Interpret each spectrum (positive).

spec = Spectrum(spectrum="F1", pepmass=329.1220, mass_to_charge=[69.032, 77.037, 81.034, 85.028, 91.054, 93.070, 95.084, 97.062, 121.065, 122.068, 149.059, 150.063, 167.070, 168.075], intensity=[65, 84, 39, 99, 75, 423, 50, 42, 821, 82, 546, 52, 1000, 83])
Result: Ion C15H21O8+, likely [M+H]+ of C15H20O8; structure open. Likely class: Prenol lipids. It comes off at 506 s.
Peak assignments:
- m/z 167.070 C9H11O3+
- m/z 149.059 C9H9O2+
- m/z 121.065 C8H9O+
- m/z 93.070 C7H9+
- m/z 91.054 C7H7+
- m/z 85.028 C4H5O2+
- m/z 77.037 C6H5+
- m/z 69.032 C4H5O+

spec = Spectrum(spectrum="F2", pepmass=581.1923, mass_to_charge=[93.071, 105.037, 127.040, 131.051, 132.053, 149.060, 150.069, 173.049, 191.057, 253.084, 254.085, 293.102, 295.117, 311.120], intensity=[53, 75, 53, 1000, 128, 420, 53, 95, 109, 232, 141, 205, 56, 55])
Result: Tentative composition C27H33O14+. It comes off at 535 s.
Peak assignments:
- m/z 295.117 C15H19O6+
- m/z 293.102 C15H17O6+
- m/z 253.084 C16H13O3+
- m/z 191.057 C7H11O6+
- m/z 149.060 C9H9O2+
- m/z 131.051 C9H7O+
- m/z 127.040 C6H7O3+
- m/z 93.071 C7H9+

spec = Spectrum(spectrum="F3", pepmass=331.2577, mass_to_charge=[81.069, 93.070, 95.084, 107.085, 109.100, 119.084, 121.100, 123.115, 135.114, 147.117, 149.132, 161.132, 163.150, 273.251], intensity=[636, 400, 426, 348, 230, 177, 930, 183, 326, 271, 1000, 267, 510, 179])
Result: Tentatively the lipid FA 22:4;O (C22H36O3, [M+H-H2O]+). It comes off at 1164 s.
Peak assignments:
- m/z 161.132 C12H17+
- m/z 149.132 C11H17+
- m/z 147.117 C11H15+
- m/z 121.100 C9H13+
- m/z 119.084 C9H11+
- m/z 109.100 C8H13+
- m/z 107.085 C8H11+
- m/z 95.084 C7H11+
- m/z 93.070 C7H9+
- m/z 81.069 C6H9+

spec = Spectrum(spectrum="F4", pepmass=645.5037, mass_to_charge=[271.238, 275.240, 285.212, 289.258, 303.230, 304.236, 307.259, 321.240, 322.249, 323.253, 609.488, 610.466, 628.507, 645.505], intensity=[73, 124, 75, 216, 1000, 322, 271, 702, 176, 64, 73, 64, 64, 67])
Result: Tentative composition C40H69O6+. It comes off at 1273 s.
Peak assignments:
- m/z 645.505 C40H69O6+ precursor
- m/z 609.488 C40H65O4+ (loss of 2 H2O)
- m/z 321.240 C20H33O3+
- m/z 307.259 C20H35O2+
- m/z 303.230 C20H31O2+
- m/z 275.240 C19H31O+

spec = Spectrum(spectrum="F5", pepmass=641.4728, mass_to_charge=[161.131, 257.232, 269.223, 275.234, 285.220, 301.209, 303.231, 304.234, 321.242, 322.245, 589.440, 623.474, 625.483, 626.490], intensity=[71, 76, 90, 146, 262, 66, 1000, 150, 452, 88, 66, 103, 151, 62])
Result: Tentative composition C40H65O6+. It comes off at 1359 s.
Peak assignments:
- m/z 589.440 C36H61O6+ (loss of C4H4)
- m/z 321.242 C20H33O3+
- m/z 303.231 C20H31O2+
- m/z 285.220 C20H29O+
- m/z 275.234 C19H31O+
- m/z 269.223 C20H29+
- m/z 161.131 C12H17+

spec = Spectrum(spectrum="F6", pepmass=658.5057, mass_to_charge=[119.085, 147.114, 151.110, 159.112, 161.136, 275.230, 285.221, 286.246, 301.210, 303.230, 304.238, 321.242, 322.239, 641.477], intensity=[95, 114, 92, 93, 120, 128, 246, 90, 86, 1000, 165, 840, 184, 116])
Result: Tentative composition C40H68NO6+. It comes off at 1363 s.
Peak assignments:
- m/z 641.477 C40H65O6+ (loss of NH3)
- m/z 322.239 C19H32NO3+
- m/z 321.242 C20H33O3+
- m/z 303.230 C20H31O2+
- m/z 285.221 C20H29O+
- m/z 119.085 C9H11+

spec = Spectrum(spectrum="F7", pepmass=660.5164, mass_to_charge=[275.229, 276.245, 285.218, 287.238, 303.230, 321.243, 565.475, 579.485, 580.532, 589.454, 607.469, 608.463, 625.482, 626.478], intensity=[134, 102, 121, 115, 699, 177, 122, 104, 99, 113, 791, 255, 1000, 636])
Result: Tentative composition C40H70NO6+. It comes off at 1396 s.
Peak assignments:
- m/z 626.478 C39H64NO5+ (loss of CH6O)
- m/z 625.482 C40H65O5+ (loss of H2O + NH3)
- m/z 608.463 C39H62NO4+ (loss of CH8O2)
- m/z 607.469 C40H63O4+ (loss of 2 H2O + NH3)
- m/z 589.454 C40H61O3+ (loss of H9NO3)
- m/z 565.475 C35H65O5+ (loss of C5H5NO)
- m/z 321.243 C20H33O3+
- m/z 303.230 C20H31O2+
- m/z 287.238 C20H31O+
- m/z 285.218 C20H29O+

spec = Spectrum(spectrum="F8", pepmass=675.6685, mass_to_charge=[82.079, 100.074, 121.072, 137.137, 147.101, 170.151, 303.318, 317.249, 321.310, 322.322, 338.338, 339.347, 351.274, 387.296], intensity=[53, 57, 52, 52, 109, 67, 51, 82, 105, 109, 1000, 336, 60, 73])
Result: Tentative composition C44H87N2O2+. This ion alone may not settle the call. It comes off at 1425 s.
Peak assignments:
- m/z 338.338 C22H44NO+
- m/z 317.249 C21H33O2+
- m/z 100.074 C5H10NO+

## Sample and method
Organism: Eremophila verticillata
Instrument: micrOTOF-Q II
Study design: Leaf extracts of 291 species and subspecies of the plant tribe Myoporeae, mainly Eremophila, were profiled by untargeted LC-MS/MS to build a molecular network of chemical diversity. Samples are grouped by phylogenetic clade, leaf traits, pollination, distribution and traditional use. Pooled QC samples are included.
Phylogenetic clade: h3
Material: leaf extract
Setting: southwestern temperate
Project: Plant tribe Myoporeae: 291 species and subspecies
